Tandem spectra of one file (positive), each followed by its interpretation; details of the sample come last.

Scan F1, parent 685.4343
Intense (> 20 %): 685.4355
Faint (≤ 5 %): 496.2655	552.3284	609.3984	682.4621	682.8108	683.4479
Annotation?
Tentative composition C42H63NaO4P+. Another ion of the same compound would help confirm this. RT = 11.4 min

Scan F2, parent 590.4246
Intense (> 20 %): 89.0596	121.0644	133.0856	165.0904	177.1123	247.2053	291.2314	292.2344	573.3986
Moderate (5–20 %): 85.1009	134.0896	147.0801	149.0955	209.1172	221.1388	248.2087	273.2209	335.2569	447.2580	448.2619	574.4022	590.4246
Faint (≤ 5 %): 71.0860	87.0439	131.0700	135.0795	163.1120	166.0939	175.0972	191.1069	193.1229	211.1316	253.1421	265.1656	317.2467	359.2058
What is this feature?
Tentatively CCCCCCCCCc1ccc(OCCOCCOCCOCCOCCOCCOCCOCCO)cc1 or a related isomer (C31H56O9, [M+NH4]+). Class: Benzene and substituted derivatives. Confidence 0.52. RT = 7.2 min.
Peak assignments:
  m/z 85.1009 C6H13+
  m/z 87.0439 C4H7O2+
  m/z 121.0644 C8H9O+
  m/z 147.0801 C10H11O+
  m/z 149.0955 C10H13O+
  m/z 163.1120 C11H15O+
  m/z 165.0904 C10H13O2+
  m/z 191.1069 C12H15O2+
  m/z 209.1172 C12H17O3+
  m/z 247.2053 C17H27O+
  m/z 273.2209 C19H29O+
  m/z 291.2314 C19H31O2+
  m/z 447.2580 C22H39O9+
  m/z 573.3986 C31H57O9+
  m/z 590.4246 C31H60NO9+ precursor
Ranked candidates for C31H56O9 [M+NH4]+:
  CCCCCCC(C)(C)c1ccc(OCCOCCOCCOCCOCCOCCOCCOCCO)cc1, p=19%
  CCCCCCCCCc1ccc(OCCOCCOCCOCCOCCOCCOCCOCCO)cc1, p=19%
  other, p=62%

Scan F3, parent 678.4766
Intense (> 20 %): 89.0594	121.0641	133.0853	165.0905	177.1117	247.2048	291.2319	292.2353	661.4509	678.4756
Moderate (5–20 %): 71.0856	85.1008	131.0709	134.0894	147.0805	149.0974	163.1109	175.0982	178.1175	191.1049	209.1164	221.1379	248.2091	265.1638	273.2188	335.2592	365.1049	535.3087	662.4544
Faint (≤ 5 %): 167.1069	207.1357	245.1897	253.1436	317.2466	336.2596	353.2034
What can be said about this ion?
Tentatively CCCCCCCCCc1ccc(OCCOCCOCCOCCOCCOCCOCCOCCOCCOCCO)cc1 or a related isomer (C35H64O11, [M+NH4]+). Confidence 0.51. RT = 7.1 min.
Peak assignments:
  m/z 71.0856 C5H11+
  m/z 85.1008 C6H13+
  m/z 89.0594 C4H9O2+
  m/z 121.0641 C8H9O+
  m/z 131.0709 C6H11O3+
  m/z 133.0853 C6H13O3+
  m/z 147.0805 C10H11O+
  m/z 149.0974 C10H13O+
  m/z 163.1109 C11H15O+
  m/z 165.0905 C10H13O2+
  m/z 167.1069 C10H15O2+
  m/z 177.1117 C8H17O4+
  m/z 191.1049 C12H15O2+
  m/z 207.1357 C13H19O2+
  m/z 209.1164 C12H17O3+
  m/z 221.1379 C10H21O5+
  m/z 245.1897 C17H25O+
  m/z 247.2048 C17H27O+
  m/z 253.1436 C14H21O4+
  m/z 265.1638 C12H25O6+
  m/z 273.2188 C19H29O+
  m/z 291.2319 C19H31O2+
  m/z 317.2466 C21H33O2+
  m/z 335.2592 C21H35O3+
  m/z 535.3087 C26H47O11+
  m/z 661.4509 C35H65O11+
  m/z 678.4756 C35H68NO11+ precursor
Ranked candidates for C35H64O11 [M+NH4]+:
  CCCCCCCCCc1ccc(OCCOCCOCCOCCOCCOCCOCCOCCOCCOCCO)cc1, p=27%
  CCCCCCC(C)(C)c1ccc(OCCOCCOCCOCCOCCOCCOCCOCCOCCOCCO)cc1, p=16%
  CC(C)CC(C)CC(C)c1ccc(OCCOCCOCCOCCOCCOCCOCCOCCOCCOCCO)cc1, p=4%
  other, p=53%

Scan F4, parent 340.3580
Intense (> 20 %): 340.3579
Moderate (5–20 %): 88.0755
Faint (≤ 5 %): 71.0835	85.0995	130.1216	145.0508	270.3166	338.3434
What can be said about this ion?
Ion C22H46NO+, likely [M+H]+ of C22H45NO; structure open. A better scan would help confirm this. Confidence 0.91. RT = 9.6 min.
Peak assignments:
  m/z 71.0835 C5H11+
  m/z 85.0995 C6H13+
  m/z 88.0755 C4H10NO+
  m/z 130.1216 C7H16NO+
  m/z 270.3166 C18H40N+
  m/z 340.3579 C22H46NO+ precursor
Ranked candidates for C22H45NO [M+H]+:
  N-octadecylbutanamide, CCCCCCCCCCCCCCCCCCNC(=O)CCC, p=10%
  4-octadecylmorpholine, CCCCCCCCCCCCCCCCCCN1CCOCC1, p=5%
  2-methyl-N-octadecylpropanamide, CCCCCCCCCCCCCCCCCCNC(=O)C(C)C, p=3%
  other, p=82%

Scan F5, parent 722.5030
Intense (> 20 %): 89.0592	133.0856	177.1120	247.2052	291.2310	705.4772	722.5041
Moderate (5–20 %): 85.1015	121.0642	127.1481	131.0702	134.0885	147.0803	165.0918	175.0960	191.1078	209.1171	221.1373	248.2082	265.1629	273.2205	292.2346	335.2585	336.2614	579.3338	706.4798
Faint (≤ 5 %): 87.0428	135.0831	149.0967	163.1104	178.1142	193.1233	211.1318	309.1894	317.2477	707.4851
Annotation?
Tentatively CCCCCCCCCc1ccc(OCCOCCOCCOCCOCCOCCOCCOCCOCCOCCOCCO)cc1 or a related isomer (C37H68O12, [M+NH4]+). Class: Phenol ethers. Confidence 0.52. RT = 7.1 min.
Peak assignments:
  m/z 85.1015 C6H13+
  m/z 87.0428 C4H7O2+
  m/z 89.0592 C4H9O2+
  m/z 121.0642 C8H9O+
  m/z 127.1481 C9H19+
  m/z 131.0702 C6H11O3+
  m/z 133.0856 C6H13O3+
  m/z 147.0803 C10H11O+
  m/z 149.0967 C10H13O+
  m/z 165.0918 C10H13O2+
  m/z 175.0960 C8H15O4+
  m/z 177.1120 C8H17O4+
  m/z 191.1078 C12H15O2+
  m/z 193.1233 C12H17O2+
  m/z 209.1171 C12H17O3+
  m/z 211.1318 C12H19O3+
  m/z 221.1373 C10H21O5+
  m/z 247.2052 C17H27O+
  m/z 265.1629 C12H25O6+
  m/z 273.2205 C19H29O+
  m/z 291.2310 C19H31O2+
  m/z 309.1894 C14H29O7+
  m/z 317.2477 C21H33O2+
  m/z 335.2585 C21H35O3+
  m/z 579.3338 C28H51O12+
  m/z 705.4772 C37H69O12+
  m/z 722.5041 C37H72NO12+ precursor
Ranked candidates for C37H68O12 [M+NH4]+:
  CCCCCCCCCc1ccc(OCCOCCOCCOCCOCCOCCOCCOCCOCCOCCOCCO)cc1, p=39%
  CCCCCCC(C)(C)c1ccc(OCCOCCOCCOCCOCCOCCOCCOCCOCCOCCOCCO)cc1, p=5%
  CCC(C)CCC(CC)c1ccc(OCCOCCOCCOCCOCCOCCOCCOCCOCCOCCOCCO)cc1, p=5%
  CCCCCC(C)(CC)c1ccc(OCCOCCOCCOCCOCCOCCOCCOCCOCCOCCOCCO)cc1, p=4%
  other, p=47%

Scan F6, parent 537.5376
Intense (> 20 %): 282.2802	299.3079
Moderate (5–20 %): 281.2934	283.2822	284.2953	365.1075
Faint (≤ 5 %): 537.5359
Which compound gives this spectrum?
Tentatively N-[2-(hexadecanoylamino)ethyl]hexadecanamide, CCCCCCCCCCCCCCCC(=O)NCCNC(=O)CCCCCCCCCCCCCCC or a related isomer (C34H68N2O2, [M+H]+). Class: Fatty Acyls. Confidence 0.68. RT = 11.6 min.
Peak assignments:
  m/z 281.2934 C18H37N2+
  m/z 282.2802 C18H36NO+
  m/z 284.2953 C18H38NO+
  m/z 299.3079 C18H39N2O+
  m/z 537.5359 C34H69N2O2+ precursor
Ranked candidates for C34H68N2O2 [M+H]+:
  N-[2-(hexadecanoylamino)ethyl]hexadecanamide, CCCCCCCCCCCCCCCC(=O)NCCNC(=O)CCCCCCCCCCCCCCC, p=68%
  other, p=32%

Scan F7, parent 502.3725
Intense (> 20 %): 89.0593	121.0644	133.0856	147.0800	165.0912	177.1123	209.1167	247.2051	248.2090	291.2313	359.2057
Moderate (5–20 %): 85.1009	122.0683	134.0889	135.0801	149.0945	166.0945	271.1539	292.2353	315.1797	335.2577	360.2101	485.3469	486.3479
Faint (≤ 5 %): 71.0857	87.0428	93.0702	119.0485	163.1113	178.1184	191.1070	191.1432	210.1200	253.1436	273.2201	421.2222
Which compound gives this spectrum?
Tentatively CCCCCCCCCc1ccc(OCCOCCOCCOCCOCCOCCO)cc1 or a related isomer (C27H48O7, [M+NH4]+). Class: Benzene and substituted derivatives. Confidence 0.51. RT = 7.3 min.
Peak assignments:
  m/z 71.0857 C5H11+
  m/z 85.1009 C6H13+
  m/z 121.0644 C8H9O+
  m/z 135.0801 C9H11O+
  m/z 147.0800 C10H11O+
  m/z 149.0945 C10H13O+
  m/z 163.1113 C11H15O+
  m/z 165.0912 C10H13O2+
  m/z 209.1167 C12H17O3+
  m/z 247.2051 C17H27O+
  m/z 271.1539 C14H23O5+
  m/z 315.1797 C16H27O6+
  m/z 359.2057 C18H31O7+
  m/z 485.3469 C27H49O7+
Ranked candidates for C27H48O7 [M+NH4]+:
  CCCCCCCCCc1ccc(OCCOCCOCCOCCOCCOCCO)cc1, p=37%
  CCCCCCC(C)(C)c1ccc(OCCOCCOCCOCCOCCOCCO)cc1, p=29%
  CCC(C)CCC(CC)c1ccc(OCCOCCOCCOCCOCCOCCO)cc1, p=4%
  other, p=30%

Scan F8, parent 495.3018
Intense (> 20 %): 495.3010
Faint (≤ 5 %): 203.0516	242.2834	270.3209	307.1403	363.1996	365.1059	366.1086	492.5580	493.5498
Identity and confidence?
Tentative composition C33H39N2O2+. A better scan would help confirm this. RT = 9.4 min

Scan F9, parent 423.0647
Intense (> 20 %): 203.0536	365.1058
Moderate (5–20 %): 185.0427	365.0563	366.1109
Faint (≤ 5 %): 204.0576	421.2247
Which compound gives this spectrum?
Ranked ion formulas (unconfirmed): C14H21ClNaO11+ 0.15. RT = 9.7 min

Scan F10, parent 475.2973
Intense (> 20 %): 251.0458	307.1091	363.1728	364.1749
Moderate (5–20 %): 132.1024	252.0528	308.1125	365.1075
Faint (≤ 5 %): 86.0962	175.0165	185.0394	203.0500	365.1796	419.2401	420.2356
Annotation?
Ion C28H44O4P+, likely [M+H]+ of C28H43O4P; structure open. Class: Organic phosphoric acids and derivatives. Confidence 0.90. RT = 8.0 min.
Peak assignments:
  m/z 307.1091 C16H20O4P+
  m/z 363.1728 C20H28O4P+
Ranked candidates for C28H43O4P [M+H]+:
  bis(2,4-ditert-butylphenyl) hydrogen phosphate, CC(C)(C)c1ccc(OP(=O)(O)Oc2ccc(C(C)(C)C)cc2C(C)(C)C)c(C(C)(C)C)c1, p=30%
  bis(2,6-ditert-butylphenyl) hydrogen phosphate, CC(C)(C)c1cccc(C(C)(C)C)c1OP(=O)(O)Oc1c(C(C)(C)C)cccc1C(C)(C)C, p=7%
  CC(C)(C)CC(C)(C)c1ccc(OP(=O)(O)Oc2ccc(C(C)(C)CC(C)(C)C)cc2)cc1, p=4%
  bis(3,5-ditert-butylphenyl) hydrogen phosphate, CC(C)(C)c1cc(OP(=O)(O)Oc2cc(C(C)(C)C)cc(C(C)(C)C)c2)cc(C(C)(C)C)c1, p=3%
  other, p=56%

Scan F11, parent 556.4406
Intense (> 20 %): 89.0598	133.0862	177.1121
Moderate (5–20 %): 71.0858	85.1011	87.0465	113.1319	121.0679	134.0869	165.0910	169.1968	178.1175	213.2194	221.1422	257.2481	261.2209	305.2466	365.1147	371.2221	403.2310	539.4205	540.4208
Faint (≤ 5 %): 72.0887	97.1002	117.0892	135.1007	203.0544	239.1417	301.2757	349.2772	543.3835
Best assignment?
Tentatively Octaethylene glycol monododecyl ether, CCCCCCCCCCCCOCCOCCOCCOCCOCCOCCOCCOCCO or a related isomer (C28H58O9, [M+NH4]+). Class: Organooxygen compounds. Confidence 0.55. RT = 7.4 min.
Peak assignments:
  m/z 71.0858 C5H11+
  m/z 85.1011 C6H13+
  m/z 89.0598 C4H9O2+
  m/z 97.1002 C7H13+
  m/z 113.1319 C8H17+
  m/z 117.0892 C6H13O2+
  m/z 133.0862 C6H13O3+
  m/z 135.1007 C6H15O3+
  m/z 165.0910 C10H13O2+
  m/z 177.1121 C8H17O4+
  m/z 203.0544 C8H11O6+
  m/z 213.2194 C14H29O+
  m/z 239.1417 C17H19O+
  m/z 257.2481 C16H33O2+
  m/z 261.2209 C18H29O+
  m/z 305.2466 C20H33O2+
  m/z 371.2221 C16H35O9+
Ranked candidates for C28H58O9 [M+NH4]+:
  Octaethylene glycol monododecyl ether, CCCCCCCCCCCCOCCOCCOCCOCCOCCOCCOCCOCCO, p=55%
  other, p=45%

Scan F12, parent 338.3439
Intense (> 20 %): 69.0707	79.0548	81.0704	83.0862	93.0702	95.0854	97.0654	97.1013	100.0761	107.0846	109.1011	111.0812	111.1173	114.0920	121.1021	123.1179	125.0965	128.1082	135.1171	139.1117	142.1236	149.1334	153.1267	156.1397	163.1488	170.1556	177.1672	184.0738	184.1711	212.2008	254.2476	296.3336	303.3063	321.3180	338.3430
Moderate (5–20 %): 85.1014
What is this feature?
A weak lead: FA 22:1 amide, C22H43NO, [M+H]+. Confidence 0.98. RT = 9.3 min.
Peak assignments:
  m/z 69.0707 C5H9+
  m/z 79.0548 C6H7+
  m/z 81.0704 C6H9+
  m/z 83.0862 C6H11+
  m/z 85.1014 C6H13+
  m/z 93.0702 C7H9+
  m/z 95.0854 C7H11+
  m/z 97.0654 C6H9O+
  m/z 97.1013 C7H13+
  m/z 100.0761 C5H10NO+
  m/z 107.0846 C8H11+
  m/z 109.1011 C8H13+
  m/z 111.0812 C7H11O+
  m/z 111.1173 C8H15+
  m/z 114.0920 C6H12NO+
  m/z 121.1021 C9H13+
  m/z 123.1179 C9H15+
  m/z 125.0965 C8H13O+
  m/z 128.1082 C7H14NO+
  m/z 135.1171 C10H15+
  m/z 139.1117 C9H15O+
  m/z 142.1236 C8H16NO+
  m/z 149.1334 C11H17+
  m/z 153.1267 C10H17O+
  m/z 156.1397 C9H18NO+
  m/z 163.1488 C12H19+
  m/z 184.1711 C11H22NO+
  m/z 212.2008 C13H26NO+
  m/z 254.2476 C16H32NO+
  m/z 296.3336 C20H42N+
  m/z 303.3063 C22H39+
  m/z 321.3180 C22H41O+
  m/z 338.3430 C22H44NO+ precursor

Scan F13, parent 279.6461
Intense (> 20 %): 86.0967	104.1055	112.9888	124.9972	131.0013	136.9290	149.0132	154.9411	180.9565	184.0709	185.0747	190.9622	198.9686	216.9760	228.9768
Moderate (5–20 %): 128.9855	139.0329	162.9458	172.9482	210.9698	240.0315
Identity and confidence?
Unknown. RT = 6.4 min

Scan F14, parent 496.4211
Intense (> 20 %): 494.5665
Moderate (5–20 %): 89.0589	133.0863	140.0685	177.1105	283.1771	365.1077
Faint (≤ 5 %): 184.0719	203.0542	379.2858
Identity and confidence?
Tentative composition C26H58NO7+. A better scan would help confirm this. Much of the strong signal is not assigned to this ion. RT = 8.1 min

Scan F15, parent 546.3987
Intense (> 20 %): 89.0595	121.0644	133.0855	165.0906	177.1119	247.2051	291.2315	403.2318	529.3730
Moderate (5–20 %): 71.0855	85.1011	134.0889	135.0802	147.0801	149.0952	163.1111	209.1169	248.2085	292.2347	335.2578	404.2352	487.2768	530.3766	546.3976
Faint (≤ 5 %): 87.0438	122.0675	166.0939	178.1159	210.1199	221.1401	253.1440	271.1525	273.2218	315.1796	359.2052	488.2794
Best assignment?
Tentatively CCCCCCCCCc1ccc(OCCOCCOCCOCCOCCOCCOCCO)cc1 or a related isomer (C29H52O8, [M+NH4]+). Class: Benzene and substituted derivatives. Confidence 0.52. RT = 7.2 min.
Peak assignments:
  m/z 71.0855 C5H11+
  m/z 85.1011 C6H13+
  m/z 121.0644 C8H9O+
  m/z 135.0802 C9H11O+
  m/z 147.0801 C10H11O+
  m/z 149.0952 C10H13O+
  m/z 163.1111 C11H15O+
  m/z 165.0906 C10H13O2+
  m/z 209.1169 C12H17O3+
  m/z 247.2051 C17H27O+
  m/z 273.2218 C19H29O+
  m/z 291.2315 C19H31O2+
  m/z 315.1796 C16H27O6+
  m/z 403.2318 C20H35O8+
  m/z 529.3730 C29H53O8+
  m/z 546.3976 C29H56NO8+ precursor
Ranked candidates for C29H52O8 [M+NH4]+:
  CCCCCCCCCc1ccc(OCCOCCOCCOCCOCCOCCOCCO)cc1, p=22%
  CCCCCCC(C)(C)c1ccc(OCCOCCOCCOCCOCCOCCOCCO)cc1, p=18%
  other, p=60%

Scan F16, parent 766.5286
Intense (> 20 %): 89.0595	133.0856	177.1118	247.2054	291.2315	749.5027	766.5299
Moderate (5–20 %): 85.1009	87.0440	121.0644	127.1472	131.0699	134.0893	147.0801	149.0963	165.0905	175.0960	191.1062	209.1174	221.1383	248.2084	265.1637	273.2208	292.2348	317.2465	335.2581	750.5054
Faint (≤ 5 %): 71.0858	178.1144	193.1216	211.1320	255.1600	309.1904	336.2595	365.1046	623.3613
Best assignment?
Tentative composition C39H76NO13+. Confidence 0.59. RT = 7.2 min.
Peak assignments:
  m/z 85.1009 C6H13+
  m/z 87.0440 C4H7O2+
  m/z 89.0595 C4H9O2+
  m/z 121.0644 C8H9O+
  m/z 127.1472 C9H19+
  m/z 131.0699 C6H11O3+
  m/z 133.0856 C6H13O3+
  m/z 147.0801 C10H11O+
  m/z 149.0963 C10H13O+
  m/z 165.0905 C10H13O2+
  m/z 175.0960 C8H15O4+
  m/z 177.1118 C8H17O4+
  m/z 191.1062 C12H15O2+
  m/z 193.1216 C12H17O2+
  m/z 209.1174 C12H17O3+
  m/z 211.1320 C12H19O3+
  m/z 221.1383 C10H21O5+
  m/z 247.2054 C17H27O+
  m/z 265.1637 C12H25O6+
  m/z 273.2208 C19H29O+
  m/z 291.2315 C19H31O2+
  m/z 309.1904 C14H29O7+
  m/z 317.2465 C21H33O2+
  m/z 335.2581 C21H35O3+
  m/z 749.5027 C39H73O13+
  m/z 766.5299 C39H76NO13+ precursor
Ranked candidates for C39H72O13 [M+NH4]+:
  CCCCCCCCCc1ccc(OCCOCCOCCOCCOCCOCCOCCOCCOCCOCCOCCOCCO)cc1, p=48%
  other, p=52%

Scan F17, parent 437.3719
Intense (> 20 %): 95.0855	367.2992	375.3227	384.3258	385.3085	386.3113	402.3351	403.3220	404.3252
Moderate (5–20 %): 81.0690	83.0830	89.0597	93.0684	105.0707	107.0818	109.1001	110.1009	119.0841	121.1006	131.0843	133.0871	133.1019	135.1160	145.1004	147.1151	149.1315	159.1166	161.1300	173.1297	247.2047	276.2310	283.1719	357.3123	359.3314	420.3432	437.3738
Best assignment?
Ranked ion formulas (unconfirmed): C26H49N2O3+ 0.62. Top candidate: [M+H]+ of C26H48N2O3. Assuming C26H49N2O3+: peaks explained: 420.3432 C26H46NO3+, 402.3351 C26H44NO2+, 384.3258 C26H42NO+, 375.3227 C25H43O2+, 359.3314 C25H43O+, 276.2310 C18H30NO+, 247.2047 C17H27O+, 173.1297 C8H17N2O2+, 159.1166 C12H15+, 149.1315 C11H17+, 147.1151 C11H15+, 145.1004 C11H13+, 135.1160 C10H15+, 133.1019 C10H13+, 131.0843 C10H11+, 121.1006 C9H13+, 119.0841 C9H11+, 109.1001 C8H13+, 107.0818 C3H11N2O2+, 105.0707 C8H9+, 95.0855 C7H11+, 93.0684 C7H9+, 81.0690 C6H9+. Neutral losses: H2O + NH3 to 402.3351. RT = 6.7 min

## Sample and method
Source given for the study: food metagenome
Instrument: maXis
Study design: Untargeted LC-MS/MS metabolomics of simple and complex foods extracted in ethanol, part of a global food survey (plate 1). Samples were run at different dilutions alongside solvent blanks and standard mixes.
Preparation in this study: Foods extracted in ethanol; C18 reversed-phase UHPLC on a Bruker maXis Impact, positive polarity LC-MS/MS.
Dose: 1x dilution
Extract: ethanol
Material: food
Method: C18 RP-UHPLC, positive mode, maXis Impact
Data set: FOOD Project - Plate 1
